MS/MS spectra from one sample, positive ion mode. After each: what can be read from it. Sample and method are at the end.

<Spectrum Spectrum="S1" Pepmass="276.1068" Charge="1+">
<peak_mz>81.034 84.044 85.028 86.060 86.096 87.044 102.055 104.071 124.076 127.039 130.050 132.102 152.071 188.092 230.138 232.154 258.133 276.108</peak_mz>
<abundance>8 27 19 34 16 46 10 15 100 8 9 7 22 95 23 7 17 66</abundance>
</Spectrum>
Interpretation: Ranked ion formulas (unconfirmed): C11H18NO7+ (87% of fragment height). Assuming C11H18NO7+: main product ions: 188.092 C8H14NO4+, 152.071 C8H10NO2+, 132.102 C6H14NO2+, 130.050 C5H8NO3+, 127.039 C6H7O3+, 124.076 C7H10NO+, 104.071 C4H10NO2+, 102.055 C4H8NO2+, 87.044 C4H7O2+, 86.096 C5H12N+, 86.060 C4H8NO+, 85.028 C4H5O2+, 84.044 C4H6NO+, 81.034 C5H5O+. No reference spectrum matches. RT 111 s.

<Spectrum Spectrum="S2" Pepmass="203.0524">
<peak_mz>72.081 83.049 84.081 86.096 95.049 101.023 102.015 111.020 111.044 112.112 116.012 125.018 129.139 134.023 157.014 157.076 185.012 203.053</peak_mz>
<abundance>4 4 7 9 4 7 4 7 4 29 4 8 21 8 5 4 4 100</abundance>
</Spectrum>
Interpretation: By mass alone: 157.076 C10H9N2+, 157.014 C6H5O5+. No formula scored well. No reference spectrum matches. RT 112 s.

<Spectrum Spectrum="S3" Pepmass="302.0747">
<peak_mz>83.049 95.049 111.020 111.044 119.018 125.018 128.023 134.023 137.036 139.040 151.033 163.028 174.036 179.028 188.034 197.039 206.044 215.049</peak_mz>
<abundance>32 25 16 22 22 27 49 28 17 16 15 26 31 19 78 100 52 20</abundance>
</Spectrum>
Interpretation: By mass alone: 111.044 C6H7O2+, 95.049 C6H7O+, 83.049 C5H7O+. No formula scored well. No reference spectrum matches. RT 113 s.

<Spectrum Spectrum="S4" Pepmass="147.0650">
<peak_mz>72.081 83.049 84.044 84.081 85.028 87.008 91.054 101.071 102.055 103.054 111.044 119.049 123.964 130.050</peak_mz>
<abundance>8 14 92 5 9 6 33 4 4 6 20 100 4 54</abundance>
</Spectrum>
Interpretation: The ion is C6H11O4+. Some main peaks are unassigned, so the spectrum may be mixed. RT 115 s.

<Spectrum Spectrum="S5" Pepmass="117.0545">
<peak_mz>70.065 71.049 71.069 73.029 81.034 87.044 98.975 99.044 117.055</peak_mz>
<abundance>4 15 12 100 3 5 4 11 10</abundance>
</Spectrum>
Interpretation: The ion is C5H9O3+. This scan alone may not settle the call. RT 116 s.
Peaks:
  71.049: C4H7O+ (CH2O2 lost)
  73.029: C3H5O2+ (C2H4O lost)
  87.044: C4H7O2+ (CH2O lost)
  99.044: C5H7O2+ (H2O lost)
  117.055: precursor

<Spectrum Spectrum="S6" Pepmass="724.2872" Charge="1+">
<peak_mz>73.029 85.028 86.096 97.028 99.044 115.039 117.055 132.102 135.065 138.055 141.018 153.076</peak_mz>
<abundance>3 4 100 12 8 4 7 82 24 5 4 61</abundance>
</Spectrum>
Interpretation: By mass alone: 132.102 C6H14NO2+, 117.055 C5H9O3+, 99.044 C5H7O2+, 97.028 C5H5O2+, 86.096 C5H12N+. Commonly read as 86.096 (leucine or isoleucine immonium), though other structures fit. No formula scored well. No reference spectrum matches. RT 118 s.

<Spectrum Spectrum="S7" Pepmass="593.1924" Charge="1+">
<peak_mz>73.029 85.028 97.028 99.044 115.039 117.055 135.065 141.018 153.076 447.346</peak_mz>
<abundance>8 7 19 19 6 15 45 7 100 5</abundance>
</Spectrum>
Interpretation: Ion C21H37O19+, likely [M+H]+ of C21H36O19; structure open. Another ion of the same compound would help confirm this. RT 118 s.
Peaks:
  73.029: C3H5O2+
  85.028: C4H5O2+
  97.028: C5H5O2+
  99.044: C5H7O2+
  115.039: C5H7O3+
  117.055: C5H9O3+
  135.065: C5H11O4+
  141.018: C6H5O4+
  153.076: C5H13O5+

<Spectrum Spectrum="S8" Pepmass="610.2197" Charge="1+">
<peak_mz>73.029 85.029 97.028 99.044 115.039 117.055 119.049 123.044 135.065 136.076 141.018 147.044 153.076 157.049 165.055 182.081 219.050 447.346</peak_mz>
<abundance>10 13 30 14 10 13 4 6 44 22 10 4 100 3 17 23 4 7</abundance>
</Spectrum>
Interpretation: Best ion formula, uncertain: C21H40NO19+. Another ion of the same compound would help confirm this. RT 119 s.
Peaks:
  73.029: C3H5O2+
  85.029: C4H5O2+
  97.028: C5H5O2+
  99.044: C5H7O2+
  115.039: C5H7O3+
  117.055: C5H9O3+
  123.044: C7H7O2+
  135.065: C5H11O4+
  141.018: C6H5O4+
  147.044: C9H7O2+
  153.076: C5H13O5+
  165.055: C9H9O3+
  182.081: C9H12NO3+

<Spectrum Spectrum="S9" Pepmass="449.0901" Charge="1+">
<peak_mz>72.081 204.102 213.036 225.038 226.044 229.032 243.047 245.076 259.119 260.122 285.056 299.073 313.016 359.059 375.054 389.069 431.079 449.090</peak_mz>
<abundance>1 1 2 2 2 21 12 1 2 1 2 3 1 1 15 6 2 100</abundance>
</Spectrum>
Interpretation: Best ion formula, uncertain: C15H22NaO14+. RT 123 s.
Peaks:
  213.036: C7H10NaO6+
  225.038: C8H10NaO6+
  229.032: C7H10NaO7+
  243.047: C8H12NaO7+
  299.073: C11H16NaO8+ (C4H6O6 lost)
  313.016: C10H10NaO10+ (C5H12O4 lost)
  359.059: C12H16NaO11+ (C3H6O3 lost)
  375.054: C12H16NaO12+ (C3H6O2 lost)
  389.069: C13H18NaO12+ (C2H4O2 lost)
  431.079: C15H20NaO13+ (H2O lost)
  449.090: precursor

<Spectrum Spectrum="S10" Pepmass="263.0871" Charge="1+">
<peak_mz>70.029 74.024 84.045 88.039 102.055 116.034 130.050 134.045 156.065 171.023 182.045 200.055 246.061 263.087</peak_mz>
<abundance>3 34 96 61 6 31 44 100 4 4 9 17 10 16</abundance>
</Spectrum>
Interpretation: [M+H]+ of C9H14N2O7; best candidate, uncertain: Glutamylaspartate, NC(CCC(=O)NC(CC(=O)O)C(=O)O)C(=O)O. Likely class: Carboxylic acids and derivatives. RT 124 s.
Candidates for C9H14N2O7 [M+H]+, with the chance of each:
  Glutamylaspartate, NC(CCC(=O)NC(CC(=O)O)C(=O)O)C(=O)O 0.67
  not listed 0.33
Peaks:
  74.024: C2H4NO2+ (C7H11NO5 lost)
  84.045: C4H6NO+ (C5H9NO6 lost)
  88.039: C3H6NO2+ (C6H9NO5 lost)
  102.055: C4H8NO2+ (C5H7NO5 lost)
  116.034: C4H6NO3+ (C5H9NO4 lost)
  130.050: C5H8NO3+ (C4H7NO4 lost)
  134.045: C4H8NO4+ (C5H7NO3 lost)
  156.065: C7H10NO3+ (C2H5NO4 lost)
  182.045: C8H8NO4+ (CH7NO3 lost)
  200.055: C8H10NO5+ (CH5NO2 lost)
  246.061: C9H12NO7+ (NH3 lost)
  263.087: precursor

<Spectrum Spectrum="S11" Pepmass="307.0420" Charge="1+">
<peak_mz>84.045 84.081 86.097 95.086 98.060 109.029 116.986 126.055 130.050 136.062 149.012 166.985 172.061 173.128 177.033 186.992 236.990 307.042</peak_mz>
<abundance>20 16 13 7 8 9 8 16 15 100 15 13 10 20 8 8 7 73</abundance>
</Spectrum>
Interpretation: By mass alone: 130.050 C5H8NO3+, 109.029 C6H5O2+, 98.060 C5H8NO+, 95.086 C7H11+, 86.097 C5H12N+, 84.081 C5H10N+, 84.045 C4H6NO+. Commonly read as 84.081 (lysine or pipecolate immonium), 84.045 (glutamate or glutamine fragment), though other structures fit. No formula scored well. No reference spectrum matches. RT 125 s.

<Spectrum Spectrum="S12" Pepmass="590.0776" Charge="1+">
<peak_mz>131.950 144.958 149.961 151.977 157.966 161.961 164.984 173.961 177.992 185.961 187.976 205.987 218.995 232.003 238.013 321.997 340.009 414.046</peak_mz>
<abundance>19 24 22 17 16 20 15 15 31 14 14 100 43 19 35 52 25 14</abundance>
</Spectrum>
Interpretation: Mass differences fit C6H8O6 to 414.046. No formula scored well. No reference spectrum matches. RT 127 s.

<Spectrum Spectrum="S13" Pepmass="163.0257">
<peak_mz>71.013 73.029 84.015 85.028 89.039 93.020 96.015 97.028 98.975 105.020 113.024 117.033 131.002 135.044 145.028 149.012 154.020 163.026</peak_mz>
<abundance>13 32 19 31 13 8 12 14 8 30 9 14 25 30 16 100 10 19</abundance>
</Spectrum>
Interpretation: By mass alone: 113.024 C5H5O3+, 97.028 C5H5O2+, 89.039 C7H5+, 85.028 C4H5O2+, 73.029 C3H5O2+, 71.013 C3H3O2+. No formula scored well. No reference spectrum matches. RT 127 s.

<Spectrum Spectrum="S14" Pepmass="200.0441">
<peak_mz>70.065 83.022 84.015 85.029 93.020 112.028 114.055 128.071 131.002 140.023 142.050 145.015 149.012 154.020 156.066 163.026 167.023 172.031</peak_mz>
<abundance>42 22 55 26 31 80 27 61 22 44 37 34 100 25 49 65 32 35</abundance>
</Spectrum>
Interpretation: Mass differences fit C2H4O2 to 140.023. By mass alone: 142.050 C6H8NO3+. No formula scored well. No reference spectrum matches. RT 129 s.

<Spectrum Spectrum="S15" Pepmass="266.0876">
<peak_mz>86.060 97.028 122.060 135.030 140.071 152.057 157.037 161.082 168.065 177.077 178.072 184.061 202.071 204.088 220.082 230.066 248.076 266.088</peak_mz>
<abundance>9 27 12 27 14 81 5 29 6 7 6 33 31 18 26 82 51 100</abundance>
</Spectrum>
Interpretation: Best ion formula, uncertain: C9H16NO8+. RT 133 s.
Candidates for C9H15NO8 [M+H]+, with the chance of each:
  CC(NC(=O)C1OC(O)C(O)C(O)C1O)C(=O)O (in silico) 0.12
  CC(NC(=O)C(O)C(O)C(O)C(O)C=O)C(=O)O (in silico) 0.03
  not listed 0.85
Peaks:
  86.060: C4H8NO+ (C5H8O7 lost)
  97.028: C5H5O2+ (C4H11NO6 lost)
  122.060: C7H8NO+ (C2H8O7 lost)
  140.071: C7H10NO2+ (C2H6O6 lost)
  168.065: C8H10NO3+ (CH6O5 lost)
  184.061: C8H10NO4+ (CH6O4 lost)
  202.071: C8H12NO5+ (CH2O2 + H2O lost)
  220.082: C8H14NO6+ (CH2O2 lost)
  230.066: C9H12NO6+ (2 H2O lost)
  248.076: C9H14NO7+ (H2O lost)
  266.088: precursor

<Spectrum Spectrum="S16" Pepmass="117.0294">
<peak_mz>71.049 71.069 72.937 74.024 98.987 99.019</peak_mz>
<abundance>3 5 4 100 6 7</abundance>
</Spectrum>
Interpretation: Best ion formula, uncertain: C3H5N2O3+. RT 133 s.
Peaks:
  74.024: C2H4NO2+ (HNCO lost)
  99.019: C3H3N2O2+ (H2O lost)

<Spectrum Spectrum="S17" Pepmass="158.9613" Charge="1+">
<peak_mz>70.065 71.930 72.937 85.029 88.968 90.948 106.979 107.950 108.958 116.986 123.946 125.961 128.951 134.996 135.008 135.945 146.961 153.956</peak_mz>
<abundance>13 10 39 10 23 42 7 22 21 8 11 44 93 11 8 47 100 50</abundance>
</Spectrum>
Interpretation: Likely inorganic or metal-containing ion. RT 136 s.

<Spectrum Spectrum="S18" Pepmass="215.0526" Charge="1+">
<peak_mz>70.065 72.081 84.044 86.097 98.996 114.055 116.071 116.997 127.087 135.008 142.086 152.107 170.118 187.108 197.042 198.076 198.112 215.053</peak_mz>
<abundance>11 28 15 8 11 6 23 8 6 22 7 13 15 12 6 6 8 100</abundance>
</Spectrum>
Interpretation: Mass differences fit H2O to 197.042. By mass alone: 84.044 C4H6NO+. Commonly read as 84.044 (glutamate or glutamine fragment), though other structures fit. No formula scored well. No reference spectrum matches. RT 137 s.

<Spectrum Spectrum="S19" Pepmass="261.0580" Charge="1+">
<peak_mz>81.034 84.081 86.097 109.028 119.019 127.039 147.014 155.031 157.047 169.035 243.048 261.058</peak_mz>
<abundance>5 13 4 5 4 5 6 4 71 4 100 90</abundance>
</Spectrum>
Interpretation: Mass differences fit H2O to 243.048. By mass alone: 81.034 C5H5O+. No formula scored well. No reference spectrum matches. RT 139 s.

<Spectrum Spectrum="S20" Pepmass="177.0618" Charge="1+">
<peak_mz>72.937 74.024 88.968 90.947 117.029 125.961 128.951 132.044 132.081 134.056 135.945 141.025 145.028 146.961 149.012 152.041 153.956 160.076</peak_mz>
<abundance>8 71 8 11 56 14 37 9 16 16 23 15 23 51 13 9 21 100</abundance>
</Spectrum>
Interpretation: Ion C4H9N4O4+, likely [M+H]+ of C4H8N4O4; structure open. Some main peaks are unassigned, so the spectrum may be mixed. RT 140 s.

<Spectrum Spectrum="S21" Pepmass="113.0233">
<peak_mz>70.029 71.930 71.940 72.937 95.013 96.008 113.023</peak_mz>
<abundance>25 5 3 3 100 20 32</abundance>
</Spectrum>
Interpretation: [M+H]+ of C5H4O3; a weak lead is 2-Furoic acid, O=C(O)c1ccco1 or something close to it. Likely class: Furans. RT 143 s.
Candidates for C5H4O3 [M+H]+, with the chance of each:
  2-Furoic acid, O=C(O)c1ccco1 0.41
  3-Furoic acid, O=C(O)c1ccoc1 0.03
  not listed 0.56
Peaks:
  95.013: C5H3O2+ (H2O lost)
  113.023: precursor

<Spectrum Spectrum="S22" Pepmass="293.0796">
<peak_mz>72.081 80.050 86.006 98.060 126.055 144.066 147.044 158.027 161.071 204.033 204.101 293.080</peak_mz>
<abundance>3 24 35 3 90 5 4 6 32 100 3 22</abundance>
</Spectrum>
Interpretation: Ion C10H17N2O6S+, likely [M+H]+ of C10H16N2O6S; structure open. Likely class: Carboxylic acids and derivatives. RT 143 s.
Candidates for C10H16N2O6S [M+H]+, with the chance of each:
  NC(CSC1CC(C(=O)O)NC(C(=O)O)C1)C(=O)O (in silico) 0.16
  NC(CSC1CC(C(=O)O)NCC1C(=O)O)C(=O)O (in silico) 0.04
  not listed 0.80
Peaks:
  80.050: C5H6N+
  86.006: C3H4NS+
  126.055: C6H8NO2+ (C4H9NO4S lost)
  144.066: C6H10NO3+ (C4H7NO3S lost)
  147.044: C9H7O2+ (CH10N2O4S lost)
  158.027: C6H8NO2S+ (C4H9NO4 lost)
  161.071: C9H9N2O+ (CH8O5S lost)
  204.033: C7H10NO4S+ (C3H7NO2 lost)
  293.080: precursor

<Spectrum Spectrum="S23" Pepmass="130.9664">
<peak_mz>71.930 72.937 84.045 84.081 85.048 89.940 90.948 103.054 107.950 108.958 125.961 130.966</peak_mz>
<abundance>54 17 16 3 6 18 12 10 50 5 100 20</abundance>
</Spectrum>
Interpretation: Likely inorganic or metal-containing ion. RT 147 s.

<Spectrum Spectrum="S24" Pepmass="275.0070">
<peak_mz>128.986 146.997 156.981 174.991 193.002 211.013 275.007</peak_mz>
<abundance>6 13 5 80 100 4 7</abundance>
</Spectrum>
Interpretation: Likely metal adduct ion. RT 148 s.

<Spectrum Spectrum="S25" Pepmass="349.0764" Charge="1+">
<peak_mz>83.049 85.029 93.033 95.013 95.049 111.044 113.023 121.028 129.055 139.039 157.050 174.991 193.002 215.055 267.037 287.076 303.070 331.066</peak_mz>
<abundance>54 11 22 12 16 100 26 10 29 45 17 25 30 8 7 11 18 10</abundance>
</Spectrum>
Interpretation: Ion C13H17O11+, likely [M+H]+ of C13H16O11; structure open. RT 149 s.
Peaks:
  83.049: C5H7O+
  85.029: C4H5O2+
  93.033: C6H5O+
  95.013: C5H3O2+
  95.049: C6H7O+
  111.044: C6H7O2+
  113.023: C5H5O3+
  121.028: C7H5O2+
  129.055: C6H9O3+
  139.039: C7H7O3+
  157.050: C7H9O4+ (C6H8O7 lost)
  215.055: C9H11O6+ (C4H6O5 lost)
  287.076: C12H15O8+ (CH2O3 lost)
  303.070: C12H15O9+ (CH2O2 lost)
  331.066: C13H15O10+ (H2O lost)

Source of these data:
Organism or sample type: Solanum lycopersicum
Acquired on: Q Exactive
Study design: Untargeted LC-MS profiling of tomato (Solanum lycopersicum) tissues, seedlings, soil and endophytic fungi (Ampelomyces, Penicillium). The design compares plant parts and seedling stages.
Sample metadata: method: Scherzo column, positive ESI, Q Exactive; extract: methanol-water (1:1); material: Leaves
Project: Tomato Endophyte Positive Mode
Accession: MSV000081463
